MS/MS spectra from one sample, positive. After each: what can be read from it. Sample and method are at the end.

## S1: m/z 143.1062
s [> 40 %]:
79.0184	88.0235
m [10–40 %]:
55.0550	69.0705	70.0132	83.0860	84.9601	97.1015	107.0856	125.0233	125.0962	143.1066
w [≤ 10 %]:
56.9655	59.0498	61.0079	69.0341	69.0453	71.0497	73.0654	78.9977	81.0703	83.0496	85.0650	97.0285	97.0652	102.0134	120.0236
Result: Ion C8H15O2+, likely [M+H]+ of C8H14O2; structure open. Much of the strong signal is not assigned to this ion. Elutes at 8.3 min.

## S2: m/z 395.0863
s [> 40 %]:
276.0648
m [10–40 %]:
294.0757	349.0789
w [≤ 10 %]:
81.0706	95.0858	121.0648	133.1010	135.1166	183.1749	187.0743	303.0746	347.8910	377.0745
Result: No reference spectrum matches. Formula candidates: C18H17F2N2O4S+ (score 0.46, explains 89%). Fragments with one fitting formula: 135.1166 C10H15+, 133.1010 C10H13+, 121.0648 C8H9O+, 95.0858 C7H11+, 81.0706 C6H9+. Elutes at 8.3 min.

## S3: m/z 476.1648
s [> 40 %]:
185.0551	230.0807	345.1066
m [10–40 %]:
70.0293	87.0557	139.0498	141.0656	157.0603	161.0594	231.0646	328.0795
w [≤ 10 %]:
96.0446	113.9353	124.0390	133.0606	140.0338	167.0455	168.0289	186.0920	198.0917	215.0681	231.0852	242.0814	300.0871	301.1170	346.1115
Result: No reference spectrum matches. Formula candidates: C22H26N3O9+ (score 0.16, explains 100%). Fragments with one fitting formula: 157.0603 C6H9N2O3+, 141.0656 C6H9N2O2+, 139.0498 C6H7N2O2+, 96.0446 C5H6NO+, 87.0557 C3H7N2O+, 70.0293 C3H4NO+. Elutes at 8.4 min.

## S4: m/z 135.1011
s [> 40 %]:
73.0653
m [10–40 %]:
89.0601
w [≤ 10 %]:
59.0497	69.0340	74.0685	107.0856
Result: Likely 2-(2-Ethoxyethoxy)ethanol, CCOCCOCCO (C6H14O3, [M+H]+). Likely class: Organooxygen compounds. Elutes at 8.4 min.
Ranked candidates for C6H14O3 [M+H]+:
2-(2-Ethoxyethoxy)ethanol, CCOCCOCCO: 0.80
not listed: 0.20

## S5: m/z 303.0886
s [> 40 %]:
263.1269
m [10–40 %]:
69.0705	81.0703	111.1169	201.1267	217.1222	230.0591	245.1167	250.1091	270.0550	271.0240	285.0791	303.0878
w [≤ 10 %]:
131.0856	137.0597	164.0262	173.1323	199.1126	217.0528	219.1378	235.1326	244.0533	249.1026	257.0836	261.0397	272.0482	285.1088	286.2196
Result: Ion formula C16H16ClN2O2+; adduct and structure open. This scan alone may not settle the call. Much of the strong signal is not assigned to this ion. Elutes at 8.4 min.

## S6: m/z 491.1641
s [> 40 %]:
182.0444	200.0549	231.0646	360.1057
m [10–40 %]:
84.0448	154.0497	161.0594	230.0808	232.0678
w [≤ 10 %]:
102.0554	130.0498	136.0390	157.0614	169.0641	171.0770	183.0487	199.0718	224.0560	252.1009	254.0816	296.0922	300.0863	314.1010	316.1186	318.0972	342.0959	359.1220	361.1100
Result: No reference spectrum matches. Formula candidates: C23H27N2O10+ (score 0.62, explains 94%). Fragments with one fitting formula: 154.0497 C7H8NO3+, 130.0498 C5H8NO3+, 102.0554 C4H8NO2+, 84.0448 C4H6NO+. Elutes at 8.4 min.

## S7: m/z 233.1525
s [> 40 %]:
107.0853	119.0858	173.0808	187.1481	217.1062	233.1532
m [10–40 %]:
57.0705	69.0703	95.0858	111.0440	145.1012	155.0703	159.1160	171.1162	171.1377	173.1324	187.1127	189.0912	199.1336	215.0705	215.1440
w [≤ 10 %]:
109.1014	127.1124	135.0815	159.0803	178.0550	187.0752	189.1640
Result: Ion formula C15H21O2+; adduct and structure open. Elutes at 8.5 min.

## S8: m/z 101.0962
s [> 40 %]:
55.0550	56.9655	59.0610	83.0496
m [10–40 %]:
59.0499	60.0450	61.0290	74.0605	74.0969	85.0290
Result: Best ion formula, uncertain: C6H13O+. This scan alone may not settle the call. Much of the strong signal is not assigned to this ion. Elutes at 8.5 min.

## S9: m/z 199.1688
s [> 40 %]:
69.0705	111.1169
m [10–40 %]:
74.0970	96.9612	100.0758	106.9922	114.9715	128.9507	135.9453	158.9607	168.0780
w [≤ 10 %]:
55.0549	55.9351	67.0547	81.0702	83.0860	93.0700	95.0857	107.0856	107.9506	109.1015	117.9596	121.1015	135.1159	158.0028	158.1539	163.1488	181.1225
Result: Ion formula C12H23O2+; adduct and structure open. This scan alone may not settle the call. Elutes at 8.5 min.

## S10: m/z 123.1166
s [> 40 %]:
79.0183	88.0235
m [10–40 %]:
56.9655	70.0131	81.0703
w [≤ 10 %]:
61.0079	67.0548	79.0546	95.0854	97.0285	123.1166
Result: Best ion formula, uncertain: C9H15+. Much of the strong signal is not assigned to this ion. Elutes at 8.5 min.

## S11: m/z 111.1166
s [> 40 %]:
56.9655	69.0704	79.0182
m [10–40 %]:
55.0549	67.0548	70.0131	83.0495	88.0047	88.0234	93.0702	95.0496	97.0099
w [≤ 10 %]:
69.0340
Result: Ion formula C8H15+; adduct and structure open. This scan alone may not settle the call. Elutes at 8.5 min.

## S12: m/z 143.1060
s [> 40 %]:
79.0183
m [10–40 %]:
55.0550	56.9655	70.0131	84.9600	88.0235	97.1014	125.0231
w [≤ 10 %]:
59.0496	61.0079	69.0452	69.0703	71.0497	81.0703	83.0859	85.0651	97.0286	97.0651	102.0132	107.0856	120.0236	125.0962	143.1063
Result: Ion C8H15O2+, likely [M+H]+ of C8H14O2; structure open. Much of the strong signal is not assigned to this ion. Elutes at 8.5 min.

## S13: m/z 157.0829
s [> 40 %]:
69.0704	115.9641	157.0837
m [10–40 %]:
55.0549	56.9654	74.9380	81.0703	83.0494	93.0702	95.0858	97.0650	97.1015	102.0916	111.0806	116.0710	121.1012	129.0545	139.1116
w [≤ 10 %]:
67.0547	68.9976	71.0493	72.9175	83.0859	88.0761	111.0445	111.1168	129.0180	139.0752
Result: Best ion formula, uncertain: C6H14NaO3+. Another ion of the same compound would help confirm this. Much of the strong signal is not assigned to this ion. Elutes at 8.5 min.

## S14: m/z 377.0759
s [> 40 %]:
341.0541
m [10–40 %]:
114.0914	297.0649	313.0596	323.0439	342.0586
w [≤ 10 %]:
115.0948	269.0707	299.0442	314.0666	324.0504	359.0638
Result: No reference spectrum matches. Formula candidates: C12H17N4O8S+ (score 0.11, explains 86%). Losses from the precursor: 3 H2O to 323.0439, CH2O2 + H2O to 313.0596. Fragments with one fitting formula: 114.0914 C6H12NO+. Elutes at 8.5 min.

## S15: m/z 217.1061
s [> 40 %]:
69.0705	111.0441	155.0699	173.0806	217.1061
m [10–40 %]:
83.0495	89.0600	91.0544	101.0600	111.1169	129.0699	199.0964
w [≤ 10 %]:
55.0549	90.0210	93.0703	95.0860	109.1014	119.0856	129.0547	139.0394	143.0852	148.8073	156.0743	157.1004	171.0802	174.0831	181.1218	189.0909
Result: Tentatively Lactone G (AA-DEG), O=C1CCCCC(=O)OCCOCCO1 (C10H16O5, [M+H]+). Elutes at 8.6 min.
Ranked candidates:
Lactone G (AA-DEG), O=C1CCCCC(=O)OCCOCCO1 as [M+H]+: 0.65
bis(2-hydroxyethyl) hexanedioate, O=C(CCCCC(=O)OCCO)OCCO as [M+H-H2O]+: 0.07
6-[2-(2-hydroxyethoxy)ethoxy]-6-oxohexanoic acid, O=C(O)CCCCC(=O)OCCOCCO as [M+H-H2O]+: 0.06
not listed: 0.22

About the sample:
Organisms in the study include: Bacteria, Fungi
MS platform: Q Exactive Plus
Setting: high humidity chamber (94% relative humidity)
Material: building material coupon swab
Data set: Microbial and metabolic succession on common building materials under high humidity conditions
Keywords: metabolomics, built environment
Repository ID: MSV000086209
